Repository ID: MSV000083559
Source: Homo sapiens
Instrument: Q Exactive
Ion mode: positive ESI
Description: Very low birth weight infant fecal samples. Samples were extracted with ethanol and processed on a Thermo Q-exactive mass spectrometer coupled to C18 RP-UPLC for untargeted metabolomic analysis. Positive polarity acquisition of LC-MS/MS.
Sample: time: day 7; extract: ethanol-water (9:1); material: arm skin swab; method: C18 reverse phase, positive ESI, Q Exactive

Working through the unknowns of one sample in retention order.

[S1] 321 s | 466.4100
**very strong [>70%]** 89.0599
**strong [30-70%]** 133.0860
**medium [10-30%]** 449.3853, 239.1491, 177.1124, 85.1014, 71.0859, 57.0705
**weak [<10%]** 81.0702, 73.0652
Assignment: Tentatively CCCCCCCCCCCCCCCOCCOCCOCCOCCOCCO or a related isomer (C25H52O6, [M+NH4]+).
Fragment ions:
- 57.0705 C4H9+
- 71.0859 C5H11+
- 73.0652 C4H9O+
- 81.0702 C6H9+
- 85.1014 C6H13+
- 239.1491 C10H23O6+
- 449.3853 C25H53O6+
Chance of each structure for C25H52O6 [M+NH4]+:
- 0.54 CCCCCCCCCCCCCCCOCCOCCOCCOCCOCCO
- 0.46 none of these

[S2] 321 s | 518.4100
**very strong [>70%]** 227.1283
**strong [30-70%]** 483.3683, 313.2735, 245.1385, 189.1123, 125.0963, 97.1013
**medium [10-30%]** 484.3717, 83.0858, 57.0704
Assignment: Tentative composition C28H56NO7+.
Fragment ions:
- 57.0704 C4H9+
- 83.0858 C6H11+
- 97.1013 C7H13+
- 125.0963 C8H13O+
- 189.1123 C9H17O4+
- 227.1283 C12H19O4+
- 245.1385 C12H21O5+
- 313.2735 C19H37O3+
- 483.3683 C28H51O6+

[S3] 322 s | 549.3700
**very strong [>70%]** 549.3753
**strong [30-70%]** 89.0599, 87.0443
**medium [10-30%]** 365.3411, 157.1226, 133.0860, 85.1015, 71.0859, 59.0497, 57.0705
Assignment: By mass alone: 89.0599 C4H9O2+, 87.0443 C4H7O2+, 85.1015 C6H13+, 71.0859 C5H11+, 59.0497 C3H7O+, 57.0705 C4H9+. Possible markers: 89.0599 (polyethylene glycol unit). No confident formula. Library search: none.

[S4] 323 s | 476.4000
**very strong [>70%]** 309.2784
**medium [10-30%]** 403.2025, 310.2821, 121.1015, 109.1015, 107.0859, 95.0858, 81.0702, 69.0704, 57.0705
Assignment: Ion formula C26H54NO6+; adduct and structure open. Much of the strong signal is not assigned to this ion.

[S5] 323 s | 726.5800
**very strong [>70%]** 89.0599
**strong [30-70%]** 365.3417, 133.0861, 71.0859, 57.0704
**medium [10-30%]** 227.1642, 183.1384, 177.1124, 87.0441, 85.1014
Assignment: By mass alone: 89.0599 C4H9O2+, 87.0441 C4H7O2+, 85.1014 C6H13+, 71.0859 C5H11+, 57.0704 C4H9+. Possible markers: 89.0599 (polyethylene glycol unit). No confident formula. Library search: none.

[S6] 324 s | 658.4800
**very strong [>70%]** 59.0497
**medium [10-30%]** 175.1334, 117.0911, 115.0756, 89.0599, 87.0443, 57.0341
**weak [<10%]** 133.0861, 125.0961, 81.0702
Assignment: By mass alone: 89.0599 C4H9O2+, 87.0443 C4H7O2+, 81.0702 C6H9+, 59.0497 C3H7O+, 57.0341 C3H5O+. Tentative formulas, best first: C36H69NO7P+ (96% of fragment height). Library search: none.

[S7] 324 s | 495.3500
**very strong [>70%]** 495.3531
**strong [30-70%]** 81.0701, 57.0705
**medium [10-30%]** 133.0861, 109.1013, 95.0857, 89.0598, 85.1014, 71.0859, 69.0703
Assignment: By mass alone: 109.1013 C8H13+, 95.0857 C7H11+, 89.0598 C4H9O2+, 85.1014 C6H13+, 81.0701 C6H9+, 71.0859 C5H11+, 69.0703 C5H9+, 57.0705 C4H9+. Possible markers: 89.0598 (polyethylene glycol unit). No confident formula. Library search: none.

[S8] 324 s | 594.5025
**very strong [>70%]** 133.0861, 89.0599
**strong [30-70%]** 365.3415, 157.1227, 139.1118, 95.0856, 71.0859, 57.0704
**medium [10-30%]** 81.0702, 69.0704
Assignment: By mass alone: 95.0856 C7H11+, 89.0599 C4H9O2+, 81.0702 C6H9+, 71.0859 C5H11+, 69.0704 C5H9+, 57.0704 C4H9+. Possible markers: 89.0599 (polyethylene glycol unit). No confident formula. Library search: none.

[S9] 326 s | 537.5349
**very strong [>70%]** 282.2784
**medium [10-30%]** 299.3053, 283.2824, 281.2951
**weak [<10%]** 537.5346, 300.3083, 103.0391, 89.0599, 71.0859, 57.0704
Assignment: Tentatively N-[2-(hexadecanoylamino)ethyl]hexadecanamide, CCCCCCCCCCCCCCCC(=O)NCCNC(=O)CCCCCCCCCCCCCCC or a related isomer (C34H68N2O2, [M+H]+).
Fragment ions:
- 71.0859 C5H11+
- 281.2951 C18H37N2+
- 282.2784 C18H36NO+
- 299.3053 C18H39N2O+
- 537.5346 C34H69N2O2+ (precursor)
Chance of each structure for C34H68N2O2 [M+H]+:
- 0.67 N-[2-(hexadecanoylamino)ethyl]hexadecanamide, CCCCCCCCCCCCCCCC(=O)NCCNC(=O)CCCCCCCCCCCCCCC
- 0.33 none of these

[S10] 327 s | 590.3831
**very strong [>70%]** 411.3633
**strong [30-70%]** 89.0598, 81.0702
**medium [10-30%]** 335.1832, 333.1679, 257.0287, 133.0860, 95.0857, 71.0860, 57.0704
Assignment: By mass alone: 95.0857 C7H11+, 89.0598 C4H9O2+, 81.0702 C6H9+, 71.0860 C5H11+, 57.0704 C4H9+. Possible markers: 89.0598 (polyethylene glycol unit). No confident formula. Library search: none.

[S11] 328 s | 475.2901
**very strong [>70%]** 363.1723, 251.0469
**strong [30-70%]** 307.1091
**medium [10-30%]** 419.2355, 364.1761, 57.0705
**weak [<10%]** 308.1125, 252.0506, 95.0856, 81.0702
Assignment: By mass alone: 95.0856 C7H11+, 81.0702 C6H9+, 57.0705 C4H9+. No confident formula. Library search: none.

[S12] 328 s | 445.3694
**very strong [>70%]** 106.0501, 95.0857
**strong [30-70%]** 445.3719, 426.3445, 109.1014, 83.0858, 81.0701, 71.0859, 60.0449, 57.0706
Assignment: Tentative composition C29H49O3+. This scan alone may not settle the call.
Fragment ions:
- 57.0706 C4H9+
- 71.0859 C5H11+
- 81.0701 C6H9+
- 83.0858 C6H11+
- 95.0857 C7H11+
- 109.1014 C8H13+
- 445.3719 C29H49O3+ (precursor)

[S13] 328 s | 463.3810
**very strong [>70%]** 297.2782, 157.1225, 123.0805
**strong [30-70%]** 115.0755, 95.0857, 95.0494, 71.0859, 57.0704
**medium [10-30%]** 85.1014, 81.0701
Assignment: Tentative composition C29H51O4+. This scan alone may not settle the call.
Fragment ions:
- 57.0704 C4H9+
- 71.0859 C5H11+
- 81.0701 C6H9+
- 85.1014 C6H13+
- 95.0494 C6H7O+
- 95.0857 C7H11+
- 115.0755 C6H11O2+
- 123.0805 C8H11O+
- 157.1225 C9H17O2+
- 297.2782 C19H37O2+

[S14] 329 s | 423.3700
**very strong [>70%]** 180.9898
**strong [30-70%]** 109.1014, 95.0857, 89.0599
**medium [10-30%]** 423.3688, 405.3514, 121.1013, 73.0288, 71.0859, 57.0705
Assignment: By mass alone: 121.1013 C9H13+, 109.1014 C8H13+, 95.0857 C7H11+, 89.0599 C4H9O2+, 73.0288 C3H5O2+, 71.0859 C5H11+, 57.0705 C4H9+. Possible markers: 89.0599 (polyethylene glycol unit). No confident formula. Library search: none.

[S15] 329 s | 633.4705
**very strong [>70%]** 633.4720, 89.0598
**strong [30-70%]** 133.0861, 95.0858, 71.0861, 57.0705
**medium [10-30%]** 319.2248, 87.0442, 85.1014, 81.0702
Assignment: Likely formula C36H66O7 ([M+Na]+, ion C36H66NaO7+).
Fragment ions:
- 57.0705 C4H9+
- 71.0861 C5H11+
- 81.0702 C6H9+
- 85.1014 C6H13+
- 87.0442 C4H7O2+
- 95.0858 C7H11+
- 633.4720 C36H66NaO7+ (precursor)

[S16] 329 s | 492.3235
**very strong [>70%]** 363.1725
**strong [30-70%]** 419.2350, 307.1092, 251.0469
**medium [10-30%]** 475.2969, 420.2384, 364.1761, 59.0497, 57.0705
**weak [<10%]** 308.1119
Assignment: [M+NH4]+ of C28H43O4P; best candidate, uncertain: bis(2,4-ditert-butylphenyl) hydrogen phosphate, CC(C)(C)c1ccc(OP(=O)(O)Oc2ccc(C(C)(C)C)cc2C(C)(C)C)c(C(C)(C)C)c1.
Fragment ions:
- 57.0705 C4H9+
- 59.0497 C3H7O+
- 251.0469 C12H12O4P+
- 307.1092 C16H20O4P+
- 363.1725 C20H28O4P+
- 419.2350 C24H36O4P+
- 475.2969 C28H44O4P+
Chance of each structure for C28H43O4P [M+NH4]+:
- 0.62 bis(2,4-ditert-butylphenyl) hydrogen phosphate, CC(C)(C)c1ccc(OP(=O)(O)Oc2ccc(C(C)(C)C)cc2C(C)(C)C)c(C(C)(C)C)c1
- 0.04 bis(2,6-ditert-butylphenyl) hydrogen phosphate, CC(C)(C)c1cccc(C(C)(C)C)c1OP(=O)(O)Oc1c(C(C)(C)C)cccc1C(C)(C)C
- 0.03 bis(3,5-ditert-butylphenyl) hydrogen phosphate, CC(C)(C)c1cc(OP(=O)(O)Oc2cc(C(C)(C)C)cc(C(C)(C)C)c2)cc(C(C)(C)C)c1
- 0.31 none of these

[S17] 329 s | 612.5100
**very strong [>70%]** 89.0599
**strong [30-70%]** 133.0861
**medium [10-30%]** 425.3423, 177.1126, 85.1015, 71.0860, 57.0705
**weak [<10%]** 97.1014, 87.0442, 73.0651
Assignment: Likely formula C32H66O9 ([M+NH4]+, ion C32H70NO9+).
Fragment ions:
- 57.0705 C4H9+
- 71.0860 C5H11+
- 73.0651 C4H9O+
- 85.1015 C6H13+
- 87.0442 C4H7O2+
- 97.1014 C7H13+
Chance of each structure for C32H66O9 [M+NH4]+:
- 0.47 CCCCCCCCCCCCCCCCOCCOCCOCCOCCOCCOCCOCCOCCO
- 0.53 none of these

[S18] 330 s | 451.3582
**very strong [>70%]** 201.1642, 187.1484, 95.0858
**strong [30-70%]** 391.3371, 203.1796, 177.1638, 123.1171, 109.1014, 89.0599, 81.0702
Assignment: [M+H-H2O]+ of C31H48O3, probably methyl betulonate, C=C(C)C1CCC2(C(=O)OC)CCC3(C)C(CCC4C5(C)CCC(=O)C(C)(C)C5CCC43C)C12. Likely class: Prenol lipids.
Fragment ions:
- 81.0702 C6H9+
- 95.0858 C7H11+
- 109.1014 C8H13+
- 123.1171 C9H15+
- 177.1638 C13H21+
- 187.1484 C14H19+
- 201.1642 C15H21+
- 203.1796 C15H23+
- 391.3371 C29H43+
Chance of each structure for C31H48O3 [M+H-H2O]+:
- 0.72 methyl betulonate, C=C(C)C1CCC2(C(=O)OC)CCC3(C)C(CCC4C5(C)CCC(=O)C(C)(C)C5CCC43C)C12
- 0.28 none of these

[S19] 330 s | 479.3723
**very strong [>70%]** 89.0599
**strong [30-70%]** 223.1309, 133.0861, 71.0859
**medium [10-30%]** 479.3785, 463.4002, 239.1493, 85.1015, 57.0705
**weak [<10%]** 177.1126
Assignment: Tentative composition C27H52NaO5+.
Fragment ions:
- 57.0705 C4H9+
- 71.0859 C5H11+
- 85.1015 C6H13+
- 223.1309 C11H20NaO3+

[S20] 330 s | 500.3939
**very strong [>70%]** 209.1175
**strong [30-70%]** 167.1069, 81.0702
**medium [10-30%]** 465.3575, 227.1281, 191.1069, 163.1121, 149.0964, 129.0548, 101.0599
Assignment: Likely formula C28H50O6 ([M+NH4]+, ion C28H54NO6+). This scan alone may not settle the call.
Fragment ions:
- 81.0702 C6H9+
- 101.0599 C5H9O2+
- 129.0548 C6H9O3+
- 149.0964 C10H13O+
- 163.1121 C11H15O+
- 167.1069 C10H15O2+
- 191.1069 C12H15O2+
- 209.1175 C12H17O3+
- 227.1281 C12H19O4+
- 465.3575 C28H49O5+

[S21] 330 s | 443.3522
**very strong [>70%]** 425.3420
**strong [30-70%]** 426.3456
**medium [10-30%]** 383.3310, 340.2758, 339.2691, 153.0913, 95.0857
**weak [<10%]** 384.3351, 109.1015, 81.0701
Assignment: Likely formula C29H46O3 ([M+H]+, ion C29H47O3+).
Fragment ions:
- 81.0701 C6H9+
- 95.0857 C7H11+
- 109.1015 C8H13+
- 153.0913 C9H13O2+
- 339.2691 C24H35O+
- 383.3310 C27H43O+
- 425.3420 C29H45O2+
Chance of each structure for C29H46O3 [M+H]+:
- 0.24 7-Oxocholesteryl acetate, CC(=O)OC1CCC2(C)C(=CC(=O)C3C2CCC2(C)C(C(C)CCCC(C)C)CCC32)C1
- 0.04 CC(=O)C1(O)CCC2(C)C(=CC(=O)C3C2CCC2(C)C(C(C)CCCC(C)C)CCC32)C1
- 0.72 none of these

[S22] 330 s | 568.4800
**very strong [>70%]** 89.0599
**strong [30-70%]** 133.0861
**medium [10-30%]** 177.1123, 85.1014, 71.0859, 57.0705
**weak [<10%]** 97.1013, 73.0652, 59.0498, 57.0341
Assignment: Tentatively CCCCCCCCCCCCCCCCOCCOCCOCCOCCOCCOCCOCCO or a related isomer (C30H62O8, [M+NH4]+). Likely class: Organooxygen compounds.
Fragment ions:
- 57.0341 C3H5O+
- 57.0705 C4H9+
- 59.0498 C3H7O+
- 71.0859 C5H11+
- 73.0652 C4H9O+
- 85.1014 C6H13+
- 97.1013 C7H13+
Chance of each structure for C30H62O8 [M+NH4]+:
- 0.64 CCCCCCCCCCCCCCCCOCCOCCOCCOCCOCCOCCOCCO
- 0.36 none of these

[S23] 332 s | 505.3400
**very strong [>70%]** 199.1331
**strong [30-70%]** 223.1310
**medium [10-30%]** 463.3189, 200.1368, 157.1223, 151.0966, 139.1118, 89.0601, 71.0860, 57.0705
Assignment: By mass alone: 89.0601 C4H9O2+, 71.0860 C5H11+, 57.0705 C4H9+. Possible markers: 89.0601 (polyethylene glycol unit). No confident formula. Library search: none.

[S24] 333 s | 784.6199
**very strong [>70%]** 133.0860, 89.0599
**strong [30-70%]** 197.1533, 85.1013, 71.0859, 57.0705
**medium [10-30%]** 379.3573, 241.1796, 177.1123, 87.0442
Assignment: By mass alone: 89.0599 C4H9O2+, 87.0442 C4H7O2+, 85.1013 C6H13+, 71.0859 C5H11+, 57.0705 C4H9+. Possible markers: 89.0599 (polyethylene glycol unit). No confident formula. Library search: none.

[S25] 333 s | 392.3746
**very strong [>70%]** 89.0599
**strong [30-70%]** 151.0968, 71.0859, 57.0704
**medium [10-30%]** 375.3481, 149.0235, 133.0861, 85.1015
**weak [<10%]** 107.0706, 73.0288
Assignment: Tentatively 2-[2-(2-hexadecoxyethoxy)ethoxy]ethanol, CCCCCCCCCCCCCCCCOCCOCCOCCO or a related isomer (C22H46O4, [M+NH4]+).
Fragment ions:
- 57.0704 C4H9+
- 71.0859 C5H11+
- 73.0288 C3H5O2+
- 85.1015 C6H13+
- 107.0706 C4H11O3+
- 151.0968 C6H15O4+
- 375.3481 C22H47O4+
Chance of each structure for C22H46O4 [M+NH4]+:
- 0.51 2-[2-(2-hexadecoxyethoxy)ethoxy]ethanol, CCCCCCCCCCCCCCCCOCCOCCOCCO
- 0.04 2-[2-[2-(2-hexyldecoxy)ethoxy]ethoxy]ethanol, CCCCCCCCC(CCCCCC)COCCOCCOCCO
- 0.03 CC(C)CCCCCCCCCCCCCOCCOCCOCCO (in silico)
- 0.42 none of these

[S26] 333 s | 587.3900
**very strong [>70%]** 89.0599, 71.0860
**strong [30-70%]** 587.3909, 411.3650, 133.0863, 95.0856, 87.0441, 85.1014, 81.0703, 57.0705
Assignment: By mass alone: 95.0856 C7H11+, 89.0599 C4H9O2+, 87.0441 C4H7O2+, 85.1014 C6H13+, 81.0703 C6H9+, 71.0860 C5H11+, 57.0705 C4H9+. Possible markers: 89.0599 (polyethylene glycol unit). Tentative formulas, best first: C35H55O7+ (96% of fragment height). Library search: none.

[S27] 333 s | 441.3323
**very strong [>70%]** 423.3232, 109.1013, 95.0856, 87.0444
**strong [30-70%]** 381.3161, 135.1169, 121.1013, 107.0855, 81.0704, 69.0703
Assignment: Precursor loses H2O to 423.3232. Tentative formulas, best first: C24H45N2O5+ (94% of fragment height). If right, neutral C24H44N2O5, [M+H]+. Under C24H45N2O5+: assigned ions: 423.3232 C24H43N2O4+, 135.1169 C10H15+, 121.1013 C9H13+, 109.1013 C8H13+, 107.0855 C8H11+, 95.0856 C7H11+, 87.0444 C4H7O2+, 81.0704 C6H9+, 69.0703 C5H9+. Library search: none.

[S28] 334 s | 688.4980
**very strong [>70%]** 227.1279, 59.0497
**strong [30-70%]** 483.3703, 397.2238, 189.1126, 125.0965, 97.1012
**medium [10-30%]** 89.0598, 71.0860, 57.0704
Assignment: Tentative composition C37H70NO10+.
Fragment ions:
- 57.0704 C4H9+
- 59.0497 C3H7O+
- 71.0860 C5H11+
- 97.1012 C7H13+
- 125.0965 C8H13O+
- 189.1126 C9H17O4+
- 227.1279 C12H19O4+
- 483.3703 C28H51O6+

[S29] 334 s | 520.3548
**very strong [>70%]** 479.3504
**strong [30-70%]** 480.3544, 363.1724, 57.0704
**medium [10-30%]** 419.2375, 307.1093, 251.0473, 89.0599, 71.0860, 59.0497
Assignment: Tentative composition C30H51NO4P+. This scan alone may not settle the call.
Fragment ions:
- 57.0704 C4H9+
- 59.0497 C3H7O+
- 71.0860 C5H11+
- 251.0473 C12H12O4P+
- 307.1093 C16H20O4P+
- 363.1724 C20H28O4P+
- 419.2375 C24H36O4P+

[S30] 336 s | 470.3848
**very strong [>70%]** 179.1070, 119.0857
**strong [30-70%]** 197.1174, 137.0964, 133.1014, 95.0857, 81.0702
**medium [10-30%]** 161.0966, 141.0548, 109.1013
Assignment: Tentative formulas, best first: C27H52NO5+ (97% of fragment height). Under C27H52NO5+: main product ions: 197.1174 C11H17O3+, 179.1070 C11H15O2+, 161.0966 C11H13O+, 141.0548 C7H9O3+, 137.0964 C9H13O+, 133.1014 C10H13+, 119.0857 C9H11+, 109.1013 C8H13+, 95.0857 C7H11+, 81.0702 C6H9+. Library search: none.
